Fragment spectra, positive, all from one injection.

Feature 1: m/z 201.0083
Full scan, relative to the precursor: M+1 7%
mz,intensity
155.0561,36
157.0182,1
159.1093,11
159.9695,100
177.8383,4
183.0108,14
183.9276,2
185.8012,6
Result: Reads as inorganic or metal-containing ion. This scan alone may not settle the call. Retention time: 1.2 min. Energy setting: 35.

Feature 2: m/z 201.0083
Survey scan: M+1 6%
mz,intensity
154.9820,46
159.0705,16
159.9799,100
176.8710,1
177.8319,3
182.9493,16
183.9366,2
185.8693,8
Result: Reads as inorganic or metal-containing ion. This scan alone may not settle the call. Retention time: 0.7 min. Energy setting: 35.

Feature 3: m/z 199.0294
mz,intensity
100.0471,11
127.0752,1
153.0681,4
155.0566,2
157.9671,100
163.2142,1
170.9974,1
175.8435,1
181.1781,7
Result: Reads as inorganic or metal-containing ion. This scan alone may not settle the call. The spectrum may be mixed. Retention time: 1.1 min. Energy setting: 35.

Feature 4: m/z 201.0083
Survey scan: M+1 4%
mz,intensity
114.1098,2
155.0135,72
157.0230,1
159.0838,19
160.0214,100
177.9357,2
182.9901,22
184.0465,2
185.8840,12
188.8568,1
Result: Reads as inorganic or metal-containing ion. This scan alone may not settle the call. Retention time: 0.8 min. Energy setting: 35.

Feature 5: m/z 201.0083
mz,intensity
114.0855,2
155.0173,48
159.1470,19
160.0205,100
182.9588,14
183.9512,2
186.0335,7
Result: Reads as inorganic or metal-containing ion. This scan alone may not settle the call. The spectrum may be mixed. Retention time: 0.7 min. Energy setting: 35.

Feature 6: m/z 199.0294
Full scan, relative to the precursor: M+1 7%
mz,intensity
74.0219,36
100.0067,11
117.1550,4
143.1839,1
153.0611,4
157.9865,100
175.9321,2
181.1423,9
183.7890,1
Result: Reads as inorganic or metal-containing ion. This scan alone may not settle the call. Retention time: 1.3 min. Energy setting: 35.

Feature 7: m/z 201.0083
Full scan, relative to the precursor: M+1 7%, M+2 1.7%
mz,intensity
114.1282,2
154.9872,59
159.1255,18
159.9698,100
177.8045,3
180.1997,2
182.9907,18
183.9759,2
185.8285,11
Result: Reads as inorganic or metal-containing ion. This scan alone may not settle the call. Retention time: 1.0 min. Energy setting: 35.

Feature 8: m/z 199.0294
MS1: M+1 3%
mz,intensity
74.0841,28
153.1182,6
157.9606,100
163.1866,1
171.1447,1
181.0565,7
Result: Reads as inorganic or metal-containing ion. This scan alone may not settle the call. Retention time: 0.6 min. Energy setting: 35.

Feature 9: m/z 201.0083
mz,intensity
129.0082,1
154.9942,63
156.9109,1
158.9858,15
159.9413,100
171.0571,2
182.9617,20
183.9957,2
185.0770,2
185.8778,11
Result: Reads as inorganic or metal-containing ion. This scan alone may not settle the call. The spectrum may be mixed. Retention time: 1.1 min. Energy setting: 35.

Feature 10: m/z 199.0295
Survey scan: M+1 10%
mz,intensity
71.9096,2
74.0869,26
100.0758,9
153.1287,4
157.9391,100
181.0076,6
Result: Reads as inorganic or metal-containing ion. This scan alone may not settle the call. Retention time: 0.7 min. Energy setting: 35.

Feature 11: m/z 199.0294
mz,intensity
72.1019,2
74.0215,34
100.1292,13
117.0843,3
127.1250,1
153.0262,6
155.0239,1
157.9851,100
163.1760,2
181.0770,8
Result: Reads as inorganic or metal-containing ion. This scan alone may not settle the call. The spectrum may be mixed. Retention time: 1.2 min. Energy setting: 35.

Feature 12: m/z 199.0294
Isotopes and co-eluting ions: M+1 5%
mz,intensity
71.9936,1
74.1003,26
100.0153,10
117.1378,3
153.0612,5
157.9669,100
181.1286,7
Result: Reads as inorganic or metal-containing ion. This scan alone may not settle the call. Retention time: 0.7 min. Energy setting: 35.

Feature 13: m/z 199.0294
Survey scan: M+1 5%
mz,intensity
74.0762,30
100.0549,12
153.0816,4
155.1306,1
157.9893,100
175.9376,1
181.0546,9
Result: Reads as inorganic or metal-containing ion. This scan alone may not settle the call. Retention time: 1.0 min. Energy setting: 35.

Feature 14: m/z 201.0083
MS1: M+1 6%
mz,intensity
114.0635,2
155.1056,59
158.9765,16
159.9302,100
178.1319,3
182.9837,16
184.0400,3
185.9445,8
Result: Reads as inorganic or metal-containing ion. Retention time: 0.6 min. Energy setting: 35.

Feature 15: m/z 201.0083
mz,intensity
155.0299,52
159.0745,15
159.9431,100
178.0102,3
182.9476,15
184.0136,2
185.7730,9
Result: Reads as inorganic or metal-containing ion. This scan alone may not settle the call. The spectrum may be mixed. Retention time: 0.9 min. Energy setting: 35.

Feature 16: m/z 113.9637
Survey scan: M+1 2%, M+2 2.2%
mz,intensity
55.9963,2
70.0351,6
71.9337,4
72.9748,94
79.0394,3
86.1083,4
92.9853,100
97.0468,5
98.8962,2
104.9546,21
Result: Reads as inorganic or metal-containing ion. Retention time: 0.6 min. Energy setting: 35.

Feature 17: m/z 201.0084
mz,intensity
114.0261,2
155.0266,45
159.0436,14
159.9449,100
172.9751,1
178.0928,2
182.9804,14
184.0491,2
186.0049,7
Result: Reads as inorganic or metal-containing ion. This scan alone may not settle the call. The spectrum may be mixed. Retention time: 0.8 min. Energy setting: 35.

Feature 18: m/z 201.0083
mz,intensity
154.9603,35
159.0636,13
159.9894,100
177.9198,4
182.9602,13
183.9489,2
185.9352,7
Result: Reads as inorganic or metal-containing ion. This scan alone may not settle the call. The spectrum may be mixed. Retention time: 1.3 min. Energy setting: 35.

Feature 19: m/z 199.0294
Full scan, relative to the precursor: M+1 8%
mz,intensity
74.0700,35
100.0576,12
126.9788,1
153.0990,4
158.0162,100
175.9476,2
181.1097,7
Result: Reads as inorganic or metal-containing ion. This scan alone may not settle the call. Retention time: 1.1 min. Energy setting: 35.

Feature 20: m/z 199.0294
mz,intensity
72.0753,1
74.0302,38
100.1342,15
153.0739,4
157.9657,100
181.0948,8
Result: Reads as inorganic or metal-containing ion. This scan alone may not settle the call. The spectrum may be mixed. Retention time: 1.3 min. Energy setting: 35.

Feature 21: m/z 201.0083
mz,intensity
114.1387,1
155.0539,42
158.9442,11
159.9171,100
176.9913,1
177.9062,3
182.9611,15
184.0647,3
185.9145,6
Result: Reads as inorganic or metal-containing ion. The spectrum may be mixed. Retention time: 1.3 min. Energy setting: 35.

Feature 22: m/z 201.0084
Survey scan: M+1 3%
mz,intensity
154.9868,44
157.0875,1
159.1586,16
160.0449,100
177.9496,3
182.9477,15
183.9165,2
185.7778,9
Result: Reads as inorganic or metal-containing ion. This scan alone may not settle the call. Retention time: 1.1 min. Energy setting: 35.

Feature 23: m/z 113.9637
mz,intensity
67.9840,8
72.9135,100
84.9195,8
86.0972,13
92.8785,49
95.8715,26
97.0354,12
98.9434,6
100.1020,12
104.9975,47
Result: Reads as inorganic or metal-containing ion. Retention time: 1.2 min. Energy setting: 35.

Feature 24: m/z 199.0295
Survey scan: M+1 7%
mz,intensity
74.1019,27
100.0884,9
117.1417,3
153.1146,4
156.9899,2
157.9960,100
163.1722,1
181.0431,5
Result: Reads as inorganic or metal-containing ion. This scan alone may not settle the call. Retention time: 0.7 min. Energy setting: 35.

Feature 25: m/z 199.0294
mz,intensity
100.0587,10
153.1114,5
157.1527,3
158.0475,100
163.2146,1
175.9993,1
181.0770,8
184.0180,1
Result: Reads as inorganic or metal-containing ion. This scan alone may not settle the call. The spectrum may be mixed. Retention time: 1.2 min. Energy setting: 35.

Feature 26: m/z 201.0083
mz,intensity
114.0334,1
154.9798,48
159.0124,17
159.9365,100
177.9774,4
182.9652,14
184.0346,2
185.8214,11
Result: Reads as inorganic or metal-containing ion. This scan alone may not settle the call. The spectrum may be mixed. Retention time: 0.8 min. Energy setting: 35.

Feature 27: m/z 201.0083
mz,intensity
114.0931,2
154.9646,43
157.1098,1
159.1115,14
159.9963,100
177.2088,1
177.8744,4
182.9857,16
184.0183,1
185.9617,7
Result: Reads as inorganic or metal-containing ion. This scan alone may not settle the call. The spectrum may be mixed. Retention time: 1.2 min. Energy setting: 35.

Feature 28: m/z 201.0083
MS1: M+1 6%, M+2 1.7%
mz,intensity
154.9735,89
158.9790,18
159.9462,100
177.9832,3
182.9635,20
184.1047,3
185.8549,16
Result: Reads as inorganic or metal-containing ion. Retention time: 0.6 min. Energy setting: 35.

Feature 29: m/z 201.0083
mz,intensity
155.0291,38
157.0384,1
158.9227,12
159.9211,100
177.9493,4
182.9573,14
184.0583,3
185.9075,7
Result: Reads as inorganic or metal-containing ion. The spectrum may be mixed. Retention time: 1.0 min. Energy setting: 35.

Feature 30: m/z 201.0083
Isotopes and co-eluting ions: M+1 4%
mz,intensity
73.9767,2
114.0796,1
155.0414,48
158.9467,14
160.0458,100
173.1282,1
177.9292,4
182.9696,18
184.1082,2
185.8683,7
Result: Reads as inorganic or metal-containing ion. This scan alone may not settle the call. Retention time: 1.1 min. Energy setting: 35.

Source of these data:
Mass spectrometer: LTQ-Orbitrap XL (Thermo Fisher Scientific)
This injection: blank or medium control
Dataset: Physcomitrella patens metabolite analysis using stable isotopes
